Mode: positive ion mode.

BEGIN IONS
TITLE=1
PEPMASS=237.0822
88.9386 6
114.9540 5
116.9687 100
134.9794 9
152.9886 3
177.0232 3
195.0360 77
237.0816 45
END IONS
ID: Reads as calcium adduct ion (CaC8H21O3S+). Retention time: 11.4 min.

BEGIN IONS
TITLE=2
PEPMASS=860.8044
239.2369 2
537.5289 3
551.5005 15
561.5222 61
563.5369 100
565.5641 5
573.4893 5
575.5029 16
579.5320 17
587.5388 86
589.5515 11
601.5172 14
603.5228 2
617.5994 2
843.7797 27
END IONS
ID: Ion formula C55H106NO5+; adduct and structure open. This ion alone may not settle the call. Retention time: 10.9 min.
Peak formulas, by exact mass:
  561.5222 C37H69O3+
  575.5029 C37H67O4+
  587.5388 C39H71O3+
  843.7797 C55H103O5+ (NH3 lost)

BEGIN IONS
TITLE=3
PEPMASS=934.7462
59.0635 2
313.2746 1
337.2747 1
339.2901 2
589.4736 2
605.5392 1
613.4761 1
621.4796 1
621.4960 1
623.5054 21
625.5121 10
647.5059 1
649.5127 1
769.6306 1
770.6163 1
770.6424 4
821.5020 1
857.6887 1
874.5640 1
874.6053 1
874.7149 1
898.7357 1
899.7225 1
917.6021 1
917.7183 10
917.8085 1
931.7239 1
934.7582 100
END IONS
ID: Ion formula probably C59H100NO7+. Retention time: 9.6 min.
Peak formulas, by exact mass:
  337.2747 C21H37O3+
  339.2901 C21H39O3+
  623.5054 C41H67O4+
  625.5121 C40H67NO4+•
  647.5059 C43H67O4+
  769.6306 C49H85O6+
  770.6424 C52H84NO3+
  898.7357 C59H96NO5+ (2 H2O lost)
  934.7582 C59H100NO7+ precursor

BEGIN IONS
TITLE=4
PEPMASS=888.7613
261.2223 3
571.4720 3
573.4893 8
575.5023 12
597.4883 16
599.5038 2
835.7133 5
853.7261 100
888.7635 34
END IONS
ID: Likely formula C55H98O7 ([M+NH4]+, ion C55H102NO7+). Likely class: Glycerolipids. Retention time: 9.1 min.
Peak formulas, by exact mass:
  573.4893 C37H65O4+
  575.5023 C37H67O4+
  853.7261 C55H97O6+ (H2O + NH3 lost)
  888.7635 C55H102NO7+ precursor

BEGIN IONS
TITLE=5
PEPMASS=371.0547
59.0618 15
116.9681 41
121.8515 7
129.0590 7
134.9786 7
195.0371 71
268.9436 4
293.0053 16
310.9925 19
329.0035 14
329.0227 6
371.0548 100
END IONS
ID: Likely metal adduct ion. This scan alone may not settle the call. Retention time: 9.0 min.

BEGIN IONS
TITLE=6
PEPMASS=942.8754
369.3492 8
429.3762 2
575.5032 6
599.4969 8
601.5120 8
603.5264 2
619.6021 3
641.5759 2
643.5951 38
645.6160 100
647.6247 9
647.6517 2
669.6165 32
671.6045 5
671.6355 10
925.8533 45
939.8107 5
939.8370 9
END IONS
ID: Ion formula probably C61H116NO5+. Retention time: 11.4 min.
Peak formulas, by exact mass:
  575.5032 C37H67O4+
  643.5951 C42H77NO3+•
  645.6160 C43H81O3+
  669.6165 C45H81O3+
  671.6355 C45H83O3+

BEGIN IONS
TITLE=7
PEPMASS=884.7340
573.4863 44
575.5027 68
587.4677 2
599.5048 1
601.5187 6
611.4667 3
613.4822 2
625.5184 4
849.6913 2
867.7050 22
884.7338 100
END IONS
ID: Ion formula probably C55H98NO7+. Retention time: 9.6 min.
Peak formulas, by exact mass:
  573.4863 C37H65O4+
  575.5027 C37H67O4+
  601.5187 C39H69O4+
  625.5184 C41H69O4+
  867.7050 C55H95O7+ (NH3 lost)
  884.7338 C55H98NO7+ precursor

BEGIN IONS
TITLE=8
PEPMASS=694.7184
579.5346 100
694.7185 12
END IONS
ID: Likely inorganic or metal-containing ion. Retention time: 9.4 min.

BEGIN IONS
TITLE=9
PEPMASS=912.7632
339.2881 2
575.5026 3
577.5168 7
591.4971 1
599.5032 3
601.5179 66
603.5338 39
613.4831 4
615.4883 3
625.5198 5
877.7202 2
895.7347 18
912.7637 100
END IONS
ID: Ion formula probably C57H102NO7+. Retention time: 9.9 min.
Peak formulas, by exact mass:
  575.5026 C37H67O4+
  577.5168 C37H69O4+
  599.5032 C39H67O4+
  601.5179 C39H69O4+
  603.5338 C39H71O4+
  613.4831 C39H65O5+
  625.5198 C41H69O4+
  895.7347 C57H99O7+ (NH3 lost)
  912.7637 C57H102NO7+ precursor

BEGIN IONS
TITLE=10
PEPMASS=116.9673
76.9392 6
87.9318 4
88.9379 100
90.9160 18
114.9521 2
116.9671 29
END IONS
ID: Likely inorganic or metal-containing ion. Retention time: 11.1 min.

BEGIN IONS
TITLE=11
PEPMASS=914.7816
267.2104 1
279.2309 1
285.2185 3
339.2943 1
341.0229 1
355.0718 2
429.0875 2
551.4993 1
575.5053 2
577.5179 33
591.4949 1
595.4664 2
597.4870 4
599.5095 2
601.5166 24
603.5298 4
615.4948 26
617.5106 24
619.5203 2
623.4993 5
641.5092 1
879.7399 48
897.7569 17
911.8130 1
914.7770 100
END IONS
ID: Ion formula probably C57H104NO7+. Retention time: 9.4 min.
Peak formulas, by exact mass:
  577.5179 C37H69O4+
  597.4870 C39H65O4+
  601.5166 C39H69O4+
  879.7399 C57H99O6+ (H2O + NH3 lost)
  897.7569 C57H101O7+ (NH3 lost)
  914.7770 C57H104NO7+ precursor

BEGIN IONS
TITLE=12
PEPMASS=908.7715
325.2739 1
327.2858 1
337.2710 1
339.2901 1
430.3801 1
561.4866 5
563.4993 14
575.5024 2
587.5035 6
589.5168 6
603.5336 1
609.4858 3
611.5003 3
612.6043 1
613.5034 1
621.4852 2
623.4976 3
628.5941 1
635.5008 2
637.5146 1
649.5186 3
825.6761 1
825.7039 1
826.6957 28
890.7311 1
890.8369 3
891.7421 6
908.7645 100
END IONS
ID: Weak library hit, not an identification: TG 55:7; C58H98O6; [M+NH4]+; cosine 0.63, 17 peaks. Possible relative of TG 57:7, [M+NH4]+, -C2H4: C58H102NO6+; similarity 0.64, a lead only. Retention time: 10.2 min.

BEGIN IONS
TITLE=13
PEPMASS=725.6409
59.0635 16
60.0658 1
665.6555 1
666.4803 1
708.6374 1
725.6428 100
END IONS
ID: Ion formula probably C43H85N2O6+. This ion alone may not settle the call. Retention time: 9.2 min.

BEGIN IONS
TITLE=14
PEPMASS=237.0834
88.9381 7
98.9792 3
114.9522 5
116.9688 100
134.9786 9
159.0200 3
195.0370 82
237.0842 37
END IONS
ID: Reads as calcium adduct ion (CaC8H21O3S+). Retention time: 9.0 min.

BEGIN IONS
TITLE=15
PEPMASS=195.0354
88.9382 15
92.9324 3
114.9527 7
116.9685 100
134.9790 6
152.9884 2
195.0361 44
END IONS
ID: Likely inorganic or metal-containing ion. Retention time: 11.2 min.

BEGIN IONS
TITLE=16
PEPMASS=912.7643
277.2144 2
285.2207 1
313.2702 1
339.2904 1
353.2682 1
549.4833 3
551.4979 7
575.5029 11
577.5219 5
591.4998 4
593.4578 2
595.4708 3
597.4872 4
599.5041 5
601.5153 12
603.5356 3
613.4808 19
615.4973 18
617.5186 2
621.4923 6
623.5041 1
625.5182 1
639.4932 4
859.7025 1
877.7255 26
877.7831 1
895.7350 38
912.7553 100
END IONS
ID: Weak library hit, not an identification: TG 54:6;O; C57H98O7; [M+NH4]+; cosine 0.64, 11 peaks. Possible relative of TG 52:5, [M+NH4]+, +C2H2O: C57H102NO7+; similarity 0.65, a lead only. Retention time: 9.3 min.

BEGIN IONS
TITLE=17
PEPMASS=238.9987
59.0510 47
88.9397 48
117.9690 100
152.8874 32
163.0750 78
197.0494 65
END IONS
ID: Likely inorganic or metal-containing ion. This scan alone may not settle the call. Retention time: 11.3 min.

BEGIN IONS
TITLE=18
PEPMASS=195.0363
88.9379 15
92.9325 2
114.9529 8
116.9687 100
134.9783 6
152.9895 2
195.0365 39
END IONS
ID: Likely inorganic or metal-containing ion. Retention time: 9.7 min.

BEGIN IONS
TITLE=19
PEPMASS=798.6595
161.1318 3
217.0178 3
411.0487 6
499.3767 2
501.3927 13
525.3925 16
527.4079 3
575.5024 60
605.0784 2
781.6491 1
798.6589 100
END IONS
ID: Ion formula probably C50H88NO6+. Retention time: 9.4 min.
Peak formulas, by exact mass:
  161.1318 C12H17+
  501.3927 C32H53O4+
  525.3925 C34H53O4+
  527.4079 C34H55O4+
  575.5024 C37H67O4+
  798.6589 C50H88NO6+ precursor

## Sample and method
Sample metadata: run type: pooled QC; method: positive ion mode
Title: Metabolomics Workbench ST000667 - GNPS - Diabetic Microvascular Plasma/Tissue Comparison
